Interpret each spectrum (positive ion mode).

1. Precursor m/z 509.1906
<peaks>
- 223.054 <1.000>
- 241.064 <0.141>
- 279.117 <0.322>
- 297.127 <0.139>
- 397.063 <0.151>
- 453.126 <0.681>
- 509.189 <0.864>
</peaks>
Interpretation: Reads as metal adduct ion. Estimated probability 0.66. Retention 46.3 min.

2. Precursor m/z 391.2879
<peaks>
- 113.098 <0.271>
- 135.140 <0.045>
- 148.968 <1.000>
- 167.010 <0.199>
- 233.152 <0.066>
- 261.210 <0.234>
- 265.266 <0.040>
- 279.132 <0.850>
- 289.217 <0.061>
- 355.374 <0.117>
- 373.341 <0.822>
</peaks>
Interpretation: Tentative composition C24H39O4+. Much of the strong signal is not assigned to this ion. Retention 48.4 min.

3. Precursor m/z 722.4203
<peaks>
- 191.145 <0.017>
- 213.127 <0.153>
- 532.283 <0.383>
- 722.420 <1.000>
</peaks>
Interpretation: Ion C42H57N3NaO6+, likely [M+Na]+ of C42H57N3O6; structure open. Class: Benzene and substituted derivatives. Estimated probability 0.89. Retention 46.3 min.
Assigned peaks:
191.145 = C13H19O+
213.127 = C13H18NaO+
532.283 = C29H39N3NaO5+
722.420 = precursor
Structure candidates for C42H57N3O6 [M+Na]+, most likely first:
0.30 Antioxidant TH-1790, Cc1cc(C(C)(C)C)c(O)c(C)c1Cn1c(=O)n(Cc2c(C)cc(C(C)(C)C)c(O)c2C)c(=O)n(Cc2c(C)cc(C(C)(C)C)c(O)c2C)c1=O
0.04 CCc1cc(Cn2c(=O)n(Cc3cc(CC)c(O)c(C(C)(C)C)c3)c(=O)n(Cc3cc(CC)c(O)c(C(C)(C)C)c3)c2=O)cc(C(C)(C)C)c1O
0.04 CC(C)c1cc(Cn2c(=O)n(Cc3cc(C(C)C)c(O)c(C(C)C)c3)c(=O)n(Cc3cc(C(C)C)c(O)c(C(C)C)c3)c2=O)cc(C(C)C)c1O
0.62 none of these

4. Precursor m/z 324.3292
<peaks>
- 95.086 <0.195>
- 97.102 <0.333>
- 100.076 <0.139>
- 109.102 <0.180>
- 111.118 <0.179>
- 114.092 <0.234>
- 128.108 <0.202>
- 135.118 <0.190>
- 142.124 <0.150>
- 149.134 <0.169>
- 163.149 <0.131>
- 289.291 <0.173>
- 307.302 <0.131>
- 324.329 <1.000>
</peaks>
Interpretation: A weak lead: FA 21:1 amide, C21H41NO, [M+H]+. Estimated probability 0.65. Retention 46.9 min.
Assigned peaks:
95.086 = C7H11+
97.102 = C7H13+
100.076 = C5H10NO+
109.102 = C8H13+
111.118 = C8H15+
114.092 = C6H12NO+
128.108 = C7H14NO+
135.118 = C10H15+
142.124 = C8H16NO+
149.134 = C11H17+
163.149 = C12H19+
289.291 = C21H37+ (loss of H2O + NH3)
307.302 = C21H39O+ (loss of NH3)
324.329 = precursor

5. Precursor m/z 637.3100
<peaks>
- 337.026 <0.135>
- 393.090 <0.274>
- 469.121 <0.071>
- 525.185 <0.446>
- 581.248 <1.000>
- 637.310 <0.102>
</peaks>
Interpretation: Neutral losses: C4H8 to 581.248. Ranked ion formulas (unconfirmed): C27H50NaO15+ (100% of fragment height). If right, neutral C27H50O15, [M+Na]+. Under C27H50NaO15+: main product ions: 581.248 C23H42NaO15+, 525.185 C19H34NaO15+, 469.121 C15H26NaO15+, 393.090 C11H21O15+, 337.026 C7H13O15+. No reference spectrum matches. Retention 47.2 min.

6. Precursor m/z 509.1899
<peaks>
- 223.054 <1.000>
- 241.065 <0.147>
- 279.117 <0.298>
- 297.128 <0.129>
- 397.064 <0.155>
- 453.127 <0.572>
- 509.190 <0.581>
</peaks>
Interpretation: Reads as metal adduct ion. Estimated probability 0.66. Retention 48.5 min.

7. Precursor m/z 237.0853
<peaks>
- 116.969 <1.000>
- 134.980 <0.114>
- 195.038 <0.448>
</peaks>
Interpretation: Likely calcium adduct ion: CaC8H21O3S+. Estimated probability 0.93. Retention 48.8 min.

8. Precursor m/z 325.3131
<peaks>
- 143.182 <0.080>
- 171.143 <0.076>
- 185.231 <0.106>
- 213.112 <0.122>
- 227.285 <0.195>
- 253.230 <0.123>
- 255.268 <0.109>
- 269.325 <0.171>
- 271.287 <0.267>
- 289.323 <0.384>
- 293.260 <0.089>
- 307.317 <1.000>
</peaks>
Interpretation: The ion is C21H41O2+. This scan alone may not settle the call. Much of the strong signal is not assigned to this ion. Retention 47.9 min.

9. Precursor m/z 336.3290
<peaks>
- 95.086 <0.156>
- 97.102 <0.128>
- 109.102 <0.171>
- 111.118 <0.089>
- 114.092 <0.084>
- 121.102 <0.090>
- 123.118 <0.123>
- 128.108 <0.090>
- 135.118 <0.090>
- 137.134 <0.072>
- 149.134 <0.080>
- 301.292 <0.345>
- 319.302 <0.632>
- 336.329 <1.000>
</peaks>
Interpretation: A weak lead: FA 22:2 amide, C22H41NO, [M+H]+. Estimated probability 0.78. Retention 46.4 min.
Assigned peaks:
95.086 = C7H11+
97.102 = C7H13+
109.102 = C8H13+
111.118 = C8H15+
114.092 = C6H12NO+
121.102 = C9H13+
123.118 = C9H15+
128.108 = C7H14NO+
135.118 = C10H15+
137.134 = C10H17+
149.134 = C11H17+
301.292 = C22H37+ (loss of H2O + NH3)
319.302 = C22H39O+ (loss of NH3)
336.329 = precursor

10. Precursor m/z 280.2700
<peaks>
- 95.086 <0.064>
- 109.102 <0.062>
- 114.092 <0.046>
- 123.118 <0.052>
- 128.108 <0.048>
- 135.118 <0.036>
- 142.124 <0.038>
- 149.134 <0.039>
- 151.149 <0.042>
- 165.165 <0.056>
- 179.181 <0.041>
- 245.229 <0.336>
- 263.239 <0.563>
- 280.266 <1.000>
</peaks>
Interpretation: No confident formula. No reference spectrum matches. Retention 48.1 min.

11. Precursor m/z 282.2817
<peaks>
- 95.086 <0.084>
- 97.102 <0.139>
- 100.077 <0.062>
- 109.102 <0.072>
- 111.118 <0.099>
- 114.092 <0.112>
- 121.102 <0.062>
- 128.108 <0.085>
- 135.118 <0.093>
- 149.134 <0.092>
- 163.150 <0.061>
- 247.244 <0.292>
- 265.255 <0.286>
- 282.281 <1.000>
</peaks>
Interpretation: A weak lead: FA 18:1 amide, C18H35NO, [M+H]+. Estimated probability 0.53. Retention 48.0 min.
Assigned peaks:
95.086 = C7H11+
97.102 = C7H13+
100.077 = C5H10NO+
109.102 = C8H13+
111.118 = C8H15+
114.092 = C6H12NO+
121.102 = C9H13+
128.108 = C7H14NO+
135.118 = C10H15+
149.134 = C11H17+
247.244 = C18H31+ (loss of H2O + NH3)
265.255 = C18H33O+ (loss of NH3)
282.281 = precursor

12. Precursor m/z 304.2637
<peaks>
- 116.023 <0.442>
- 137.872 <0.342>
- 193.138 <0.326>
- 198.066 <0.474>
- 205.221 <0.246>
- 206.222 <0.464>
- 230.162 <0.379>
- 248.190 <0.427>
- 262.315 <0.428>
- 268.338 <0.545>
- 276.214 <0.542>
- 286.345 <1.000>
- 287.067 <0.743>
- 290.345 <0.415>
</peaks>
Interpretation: The ion is C18H35NNaO+. This ion alone may not settle the call. Retention 48.2 min.

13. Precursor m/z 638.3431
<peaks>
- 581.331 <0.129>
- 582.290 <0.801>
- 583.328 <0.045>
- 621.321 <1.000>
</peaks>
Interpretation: Tentative composition C33H54NO7P2+. This ion alone may not settle the call. Retention 48.3 min.

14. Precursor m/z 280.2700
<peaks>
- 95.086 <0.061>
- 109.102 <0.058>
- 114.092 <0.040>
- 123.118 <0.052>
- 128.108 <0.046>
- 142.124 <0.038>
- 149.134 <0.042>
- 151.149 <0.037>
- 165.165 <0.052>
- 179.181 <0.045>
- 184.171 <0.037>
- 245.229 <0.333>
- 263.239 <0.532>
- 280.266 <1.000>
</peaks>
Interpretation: No confident formula. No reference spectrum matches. Retention 47.1 min.

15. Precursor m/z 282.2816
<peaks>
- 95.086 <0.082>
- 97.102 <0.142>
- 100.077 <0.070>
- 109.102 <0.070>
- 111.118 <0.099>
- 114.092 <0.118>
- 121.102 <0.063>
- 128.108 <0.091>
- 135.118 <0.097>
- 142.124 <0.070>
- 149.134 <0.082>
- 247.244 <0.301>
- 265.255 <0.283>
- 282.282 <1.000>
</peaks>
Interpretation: A weak lead: FA 18:1 amide, C18H35NO, [M+H]+. Estimated probability 0.53. Retention 47.0 min.
Assigned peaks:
95.086 = C7H11+
97.102 = C7H13+
100.077 = C5H10NO+
109.102 = C8H13+
111.118 = C8H15+
114.092 = C6H12NO+
121.102 = C9H13+
128.108 = C7H14NO+
135.118 = C10H15+
142.124 = C8H16NO+
149.134 = C11H17+
247.244 = C18H31+ (loss of H2O + NH3)
265.255 = C18H33O+ (loss of NH3)
282.282 = precursor

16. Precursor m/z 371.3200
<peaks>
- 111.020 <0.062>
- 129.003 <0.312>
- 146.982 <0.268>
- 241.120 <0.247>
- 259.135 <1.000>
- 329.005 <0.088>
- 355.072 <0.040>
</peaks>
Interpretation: The ion is C22H43O4+. This scan alone may not settle the call. Much of the strong signal is not assigned to this ion. Retention 48.5 min.

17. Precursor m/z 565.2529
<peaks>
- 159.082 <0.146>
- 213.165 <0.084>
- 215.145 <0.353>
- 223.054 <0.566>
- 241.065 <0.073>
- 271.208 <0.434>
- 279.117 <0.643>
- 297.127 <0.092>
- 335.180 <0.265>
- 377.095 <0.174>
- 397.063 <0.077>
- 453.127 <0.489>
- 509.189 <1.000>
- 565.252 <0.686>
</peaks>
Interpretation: Tentative composition C29H43O7P2+. Estimated probability 0.58. Retention 47.8 min.
Assigned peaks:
159.082 = C11H11O+
213.165 = C16H21+
215.145 = C15H19O+
223.054 = C11H12O3P+
241.065 = C11H14O4P+
271.208 = C19H27O+
279.117 = C15H20O3P+
297.127 = C15H22O4P+
335.180 = C19H28O3P+
377.095 = C15H23O7P2+
397.063 = C17H19O7P2+
453.127 = C21H27O7P2+
509.189 = C25H35O7P2+ (loss of C4H8)
565.252 = precursor

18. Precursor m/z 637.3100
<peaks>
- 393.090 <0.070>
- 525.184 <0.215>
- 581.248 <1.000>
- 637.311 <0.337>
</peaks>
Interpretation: Neutral losses: C4H8 to 581.248. Ranked ion formulas (unconfirmed): C29H49O15+ (100% of fragment height); C27H50NaO15+ (100% of fragment height); C33H49O10S+ (100% of fragment height). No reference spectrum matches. Retention 46.2 min.

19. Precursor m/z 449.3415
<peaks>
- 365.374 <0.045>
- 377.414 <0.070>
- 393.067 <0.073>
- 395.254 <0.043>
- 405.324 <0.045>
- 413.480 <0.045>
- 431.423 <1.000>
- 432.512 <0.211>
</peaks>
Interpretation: Tentative composition C26H45N2O4+. This scan alone may not settle the call. Much of the strong signal is not assigned to this ion. Retention 47.3 min.

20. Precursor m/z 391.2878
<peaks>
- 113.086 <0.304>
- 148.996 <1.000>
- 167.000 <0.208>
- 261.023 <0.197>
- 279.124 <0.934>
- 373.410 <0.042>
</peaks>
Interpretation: The ion is C24H39O4+. This scan alone may not settle the call. Much of the strong signal is not assigned to this ion. Retention 47.2 min.

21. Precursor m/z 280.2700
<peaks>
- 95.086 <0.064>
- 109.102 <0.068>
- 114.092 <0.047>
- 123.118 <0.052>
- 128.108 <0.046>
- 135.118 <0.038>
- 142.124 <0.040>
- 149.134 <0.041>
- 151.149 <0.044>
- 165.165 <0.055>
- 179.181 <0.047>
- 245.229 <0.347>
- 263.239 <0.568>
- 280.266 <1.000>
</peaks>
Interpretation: No confident formula. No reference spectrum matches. Retention 46.0 min.

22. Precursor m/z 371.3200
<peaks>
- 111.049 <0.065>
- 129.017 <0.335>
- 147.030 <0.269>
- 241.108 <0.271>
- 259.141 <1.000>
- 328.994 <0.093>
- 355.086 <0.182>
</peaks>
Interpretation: The ion is C22H43O4+. This scan alone may not settle the call. Much of the strong signal is not assigned to this ion. Retention 46.6 min.

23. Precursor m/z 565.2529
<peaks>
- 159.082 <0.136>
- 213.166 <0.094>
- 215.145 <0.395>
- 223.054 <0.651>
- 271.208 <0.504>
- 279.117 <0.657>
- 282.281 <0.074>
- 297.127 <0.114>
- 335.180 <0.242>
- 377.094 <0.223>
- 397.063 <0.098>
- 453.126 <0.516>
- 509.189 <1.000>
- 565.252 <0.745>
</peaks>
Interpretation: Tentative composition C29H43O7P2+. Estimated probability 0.58. Retention 48.9 min.
Assigned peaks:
159.082 = C11H11O+
213.166 = C16H21+
215.145 = C15H19O+
223.054 = C11H12O3P+
271.208 = C19H27O+
279.117 = C15H20O3P+
297.127 = C15H22O4P+
335.180 = C19H28O3P+
377.094 = C15H23O7P2+
397.063 = C17H19O7P2+
453.126 = C21H27O7P2+
509.189 = C25H35O7P2+ (loss of C4H8)
565.252 = precursor

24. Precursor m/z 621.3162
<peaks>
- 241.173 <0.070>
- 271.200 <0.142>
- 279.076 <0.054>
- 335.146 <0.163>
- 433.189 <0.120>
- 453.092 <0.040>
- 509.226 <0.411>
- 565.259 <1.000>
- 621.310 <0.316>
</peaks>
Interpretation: The ion is C33H51O7P2+. This scan alone may not settle the call. Retention 47.2 min.

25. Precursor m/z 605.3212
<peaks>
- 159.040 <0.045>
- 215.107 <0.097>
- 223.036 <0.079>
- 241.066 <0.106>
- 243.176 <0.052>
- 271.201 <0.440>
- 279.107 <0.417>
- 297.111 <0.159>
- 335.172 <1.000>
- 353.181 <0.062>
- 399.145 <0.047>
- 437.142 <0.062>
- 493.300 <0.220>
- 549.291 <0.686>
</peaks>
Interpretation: The ion is C33H51O6P2+. This scan alone may not settle the call. Retention 47.0 min.

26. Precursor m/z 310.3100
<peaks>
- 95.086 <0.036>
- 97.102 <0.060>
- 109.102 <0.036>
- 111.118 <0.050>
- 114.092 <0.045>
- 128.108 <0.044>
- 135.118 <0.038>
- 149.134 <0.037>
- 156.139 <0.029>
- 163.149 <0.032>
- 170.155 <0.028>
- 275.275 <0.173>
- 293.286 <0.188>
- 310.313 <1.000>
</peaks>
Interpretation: Small ions: 128.108 C7H14NO+, 114.092 C6H12NO+, 111.118 C8H15+, 109.102 C8H13+, 97.102 C7H13+, 95.086 C7H11+. No confident formula. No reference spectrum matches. Retention 46.5 min.

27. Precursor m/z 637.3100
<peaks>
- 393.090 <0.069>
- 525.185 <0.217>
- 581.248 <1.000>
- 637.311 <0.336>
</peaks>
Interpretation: Neutral losses: C4H8 to 581.248. Ranked ion formulas (unconfirmed): C33H49O10S+ (100% of fragment height); C29H49O15+ (94% of fragment height). If right, neutral C33H48O10S, [M+H]+. Under C33H49O10S+: peaks explained: 581.248 C29H41O10S+, 525.185 C25H33O10S+, 393.090 C15H21O10S+. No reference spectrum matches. Retention 48.3 min.

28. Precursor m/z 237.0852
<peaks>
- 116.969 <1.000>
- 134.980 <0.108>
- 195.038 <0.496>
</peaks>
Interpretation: Likely calcium adduct ion: CaC8H21O3S+. Estimated probability 0.93. Retention 47.7 min.

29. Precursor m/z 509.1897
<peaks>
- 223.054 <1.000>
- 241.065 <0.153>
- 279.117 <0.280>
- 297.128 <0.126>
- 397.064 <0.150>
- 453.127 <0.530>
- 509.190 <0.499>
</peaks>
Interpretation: Reads as metal adduct ion. Estimated probability 0.66. Retention 47.5 min.

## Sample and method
Organism or sample type: Mus musculus
Acquired on: LTQ Orbitrap Velos
Preparation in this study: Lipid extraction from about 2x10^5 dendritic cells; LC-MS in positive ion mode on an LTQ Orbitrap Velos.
Time: 0 h
Treatment: untreated
Method: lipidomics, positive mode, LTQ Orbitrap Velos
Material: dendritic cells
Project: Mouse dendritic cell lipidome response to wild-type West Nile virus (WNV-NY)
Keywords: omics, proteomics, West Nile virus
MassIVE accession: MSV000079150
